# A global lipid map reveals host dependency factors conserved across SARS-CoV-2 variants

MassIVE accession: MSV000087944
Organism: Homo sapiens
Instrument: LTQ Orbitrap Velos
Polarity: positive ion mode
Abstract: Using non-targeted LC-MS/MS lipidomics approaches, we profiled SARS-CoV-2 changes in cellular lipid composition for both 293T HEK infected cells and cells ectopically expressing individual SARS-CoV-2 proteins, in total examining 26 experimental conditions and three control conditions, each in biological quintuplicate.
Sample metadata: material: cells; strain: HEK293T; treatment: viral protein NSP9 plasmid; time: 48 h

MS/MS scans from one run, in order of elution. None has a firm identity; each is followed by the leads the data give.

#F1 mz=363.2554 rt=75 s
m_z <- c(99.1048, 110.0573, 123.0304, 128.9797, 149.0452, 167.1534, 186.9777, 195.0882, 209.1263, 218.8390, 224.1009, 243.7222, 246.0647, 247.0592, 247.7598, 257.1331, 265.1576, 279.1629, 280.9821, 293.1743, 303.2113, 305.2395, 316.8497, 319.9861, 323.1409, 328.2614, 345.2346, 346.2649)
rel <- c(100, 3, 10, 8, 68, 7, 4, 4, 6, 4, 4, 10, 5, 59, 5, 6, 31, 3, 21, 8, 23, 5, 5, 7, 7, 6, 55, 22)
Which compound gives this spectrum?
Ion formula probably C22H35O4+. A better scan would help confirm this. Some main peaks are unassigned, so the spectrum may be mixed.

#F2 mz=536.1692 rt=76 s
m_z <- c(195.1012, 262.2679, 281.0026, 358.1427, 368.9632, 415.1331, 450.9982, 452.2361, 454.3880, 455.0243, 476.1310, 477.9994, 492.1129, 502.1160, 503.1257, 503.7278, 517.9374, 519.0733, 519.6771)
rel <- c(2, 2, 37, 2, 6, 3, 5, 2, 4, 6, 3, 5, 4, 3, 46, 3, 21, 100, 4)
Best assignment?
Reads as siloxane background ion. A better scan would help confirm this. Estimated probability 0.88.

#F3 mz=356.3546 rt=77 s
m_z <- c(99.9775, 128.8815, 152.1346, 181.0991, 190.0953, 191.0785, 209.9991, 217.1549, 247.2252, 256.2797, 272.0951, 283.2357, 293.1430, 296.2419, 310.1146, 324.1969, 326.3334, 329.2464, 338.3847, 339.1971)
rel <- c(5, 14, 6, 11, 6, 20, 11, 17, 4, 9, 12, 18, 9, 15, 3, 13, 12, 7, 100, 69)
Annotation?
Ion formula probably C22H46NO2+. Some main peaks are unassigned, so the spectrum may be mixed.

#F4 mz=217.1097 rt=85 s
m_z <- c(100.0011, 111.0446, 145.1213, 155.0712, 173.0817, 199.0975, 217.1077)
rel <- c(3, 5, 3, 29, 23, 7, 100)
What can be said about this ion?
Fragments with one fitting formula: 155.0712 C8H11O3+. No formula scored well. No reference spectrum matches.

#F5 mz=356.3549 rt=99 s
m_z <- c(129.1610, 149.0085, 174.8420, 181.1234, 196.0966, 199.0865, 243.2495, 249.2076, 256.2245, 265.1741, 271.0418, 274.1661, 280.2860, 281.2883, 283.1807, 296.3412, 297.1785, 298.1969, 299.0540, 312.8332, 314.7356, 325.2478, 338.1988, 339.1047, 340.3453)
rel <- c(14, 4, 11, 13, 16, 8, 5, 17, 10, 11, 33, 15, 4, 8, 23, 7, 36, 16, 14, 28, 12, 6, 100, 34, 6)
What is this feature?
Composition C22H46NO2+; not identified further. A better scan would help confirm this. Some main peaks are unassigned, so the spectrum may be mixed.

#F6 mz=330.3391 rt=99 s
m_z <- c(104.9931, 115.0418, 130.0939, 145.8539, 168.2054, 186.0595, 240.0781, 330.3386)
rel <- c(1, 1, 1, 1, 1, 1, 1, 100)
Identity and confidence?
Ion formula probably C20H44NO2+. A better scan would help confirm this.

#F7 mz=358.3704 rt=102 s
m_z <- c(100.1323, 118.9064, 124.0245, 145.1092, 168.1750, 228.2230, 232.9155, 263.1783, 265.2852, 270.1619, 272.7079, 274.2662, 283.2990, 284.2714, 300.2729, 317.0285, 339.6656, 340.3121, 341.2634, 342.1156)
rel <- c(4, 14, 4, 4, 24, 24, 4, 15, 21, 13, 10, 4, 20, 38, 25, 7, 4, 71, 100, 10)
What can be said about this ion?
Ion formula probably C22H48NO2+. A better scan would help confirm this. Some main peaks are unassigned, so the spectrum may be mixed.

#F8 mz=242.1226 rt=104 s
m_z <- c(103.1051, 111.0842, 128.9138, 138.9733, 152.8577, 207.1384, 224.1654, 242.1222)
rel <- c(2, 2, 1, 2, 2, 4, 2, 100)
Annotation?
Ion formula probably C12H20NO2S+. A better scan would help confirm this.

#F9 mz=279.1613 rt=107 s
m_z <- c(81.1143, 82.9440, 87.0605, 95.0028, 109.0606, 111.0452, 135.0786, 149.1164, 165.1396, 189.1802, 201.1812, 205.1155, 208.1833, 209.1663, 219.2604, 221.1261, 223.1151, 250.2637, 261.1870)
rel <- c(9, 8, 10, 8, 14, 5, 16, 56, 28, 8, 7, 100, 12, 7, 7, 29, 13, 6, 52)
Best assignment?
Ion formula probably C16H23O4+. A better scan would help confirm this. Some main peaks are unassigned, so the spectrum may be mixed.

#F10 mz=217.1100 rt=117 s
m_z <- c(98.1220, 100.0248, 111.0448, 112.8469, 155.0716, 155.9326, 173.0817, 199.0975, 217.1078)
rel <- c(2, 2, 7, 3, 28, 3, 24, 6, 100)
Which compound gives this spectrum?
Fragments with one fitting formula: 155.0716 C8H11O3+. No formula scored well. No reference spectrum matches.

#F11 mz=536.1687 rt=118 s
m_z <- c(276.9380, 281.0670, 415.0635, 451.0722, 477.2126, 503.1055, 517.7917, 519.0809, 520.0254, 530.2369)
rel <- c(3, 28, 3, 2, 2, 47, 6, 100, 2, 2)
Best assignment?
Reads as siloxane background ion. A better scan would help confirm this. Estimated probability 0.93.

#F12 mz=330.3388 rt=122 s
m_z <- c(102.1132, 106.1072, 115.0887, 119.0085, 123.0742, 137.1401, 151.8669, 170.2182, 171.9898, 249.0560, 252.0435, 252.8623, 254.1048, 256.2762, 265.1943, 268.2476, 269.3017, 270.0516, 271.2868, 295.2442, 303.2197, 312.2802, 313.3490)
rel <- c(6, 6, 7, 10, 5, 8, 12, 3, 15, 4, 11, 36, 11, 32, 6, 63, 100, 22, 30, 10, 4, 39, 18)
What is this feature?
Ion formula probably C20H44NO2+. A better scan would help confirm this. Some main peaks are unassigned, so the spectrum may be mixed.

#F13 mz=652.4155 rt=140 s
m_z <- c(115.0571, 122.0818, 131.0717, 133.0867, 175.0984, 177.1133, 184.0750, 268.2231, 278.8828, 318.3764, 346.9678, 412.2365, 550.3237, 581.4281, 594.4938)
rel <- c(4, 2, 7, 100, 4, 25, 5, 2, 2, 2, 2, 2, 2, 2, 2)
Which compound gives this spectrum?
Likely HO-PEG14-OH, OCCOCCOCCOCCOCCOCCOCCOCCOCCOCCOCCOCCOCCOCCO (C28H58O15, [M+NH4]+). Estimated probability 0.79.
Possible structures for C28H58O15 [M+NH4]+ (probability): HO-PEG14-OH, OCCOCCOCCOCCOCCOCCOCCOCCOCCOCCOCCOCCOCCOCCO (0.79); something else (0.21)
Fragment ions: 131.0717: C6H11O3+; 133.0867: C6H13O3+; 177.1133: C8H17O4+

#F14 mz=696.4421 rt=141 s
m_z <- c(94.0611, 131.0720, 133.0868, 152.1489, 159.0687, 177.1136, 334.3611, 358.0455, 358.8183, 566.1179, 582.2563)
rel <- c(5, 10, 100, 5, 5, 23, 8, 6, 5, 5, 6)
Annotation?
Tentatively HO-PEG15-OH, OCCOCCOCCOCCOCCOCCOCCOCCOCCOCCOCCOCCOCCOCCOCCO (C30H62O16, [M+NH4]+). Likely class: Organooxygen compounds. Estimated probability 0.59.
Possible structures for C30H62O16 [M+NH4]+ (probability): HO-PEG15-OH, OCCOCCOCCOCCOCCOCCOCCOCCOCCOCCOCCOCCOCCOCCOCCO (0.59); something else (0.41)
Fragment ions: 131.0720: C6H11O3+; 133.0868: C6H13O3+; 177.1136: C8H17O4+

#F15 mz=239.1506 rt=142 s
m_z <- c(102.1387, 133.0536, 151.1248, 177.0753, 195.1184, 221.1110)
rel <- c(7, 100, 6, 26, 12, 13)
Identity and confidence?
Composition C10H23O6+; not identified further. A better scan would help confirm this. Some main peaks are unassigned, so the spectrum may be mixed.

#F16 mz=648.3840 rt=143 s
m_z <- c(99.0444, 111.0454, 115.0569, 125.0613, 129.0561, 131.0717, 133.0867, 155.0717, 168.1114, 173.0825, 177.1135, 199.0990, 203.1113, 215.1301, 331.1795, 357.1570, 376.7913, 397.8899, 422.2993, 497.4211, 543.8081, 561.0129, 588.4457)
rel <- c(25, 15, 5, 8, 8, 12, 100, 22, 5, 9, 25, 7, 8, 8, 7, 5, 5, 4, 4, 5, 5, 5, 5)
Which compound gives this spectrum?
C28H58NO15+; most likely C28H54O15 as [M+NH4]+. No structure assigned. Estimated probability 0.74.
Fragment ions: 99.0444: C5H7O2+; 111.0454: C6H7O2+; 125.0613: C7H9O2+; 129.0561: C6H9O3+; 131.0717: C6H11O3+; 133.0867: C6H13O3+; 155.0717: C8H11O3+; 173.0825: C8H13O4+; 177.1135: C8H17O4+

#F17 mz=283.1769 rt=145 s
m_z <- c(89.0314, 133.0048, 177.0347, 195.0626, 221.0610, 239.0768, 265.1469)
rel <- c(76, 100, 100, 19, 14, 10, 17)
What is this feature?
Composition C12H27O7+; not identified further. A better scan would help confirm this. Some main peaks are unassigned, so the spectrum may be mixed.

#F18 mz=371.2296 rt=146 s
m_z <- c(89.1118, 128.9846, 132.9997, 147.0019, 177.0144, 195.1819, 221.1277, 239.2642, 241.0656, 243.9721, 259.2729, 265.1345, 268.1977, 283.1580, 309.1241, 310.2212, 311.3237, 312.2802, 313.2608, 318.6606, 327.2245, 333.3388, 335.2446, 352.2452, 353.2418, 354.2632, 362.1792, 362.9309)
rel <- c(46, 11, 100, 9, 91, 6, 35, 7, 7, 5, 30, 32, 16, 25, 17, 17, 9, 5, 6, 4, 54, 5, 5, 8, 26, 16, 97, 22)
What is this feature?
Ion formula probably C16H35O9+. A better scan would help confirm this. Some main peaks are unassigned, so the spectrum may be mixed.

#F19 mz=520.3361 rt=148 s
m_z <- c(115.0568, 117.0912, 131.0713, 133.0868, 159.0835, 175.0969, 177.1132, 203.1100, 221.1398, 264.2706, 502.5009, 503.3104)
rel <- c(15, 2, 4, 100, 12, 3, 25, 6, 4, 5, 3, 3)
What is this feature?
Likely undecaethylene glycol, OCCOCCOCCOCCOCCOCCOCCOCCOCCOCCOCCO (C22H46O12, [M+NH4]+). Likely class: Organooxygen compounds. Estimated probability 0.80.
Possible structures for C22H46O12 [M+NH4]+ (probability): undecaethylene glycol, OCCOCCOCCOCCOCCOCCOCCOCCOCCOCCOCCO (0.80); something else (0.20)
Fragment ions: 133.0868: C6H13O3+; 177.1132: C8H17O4+; 221.1398: C10H21O5+; 264.2706: C18H34N+
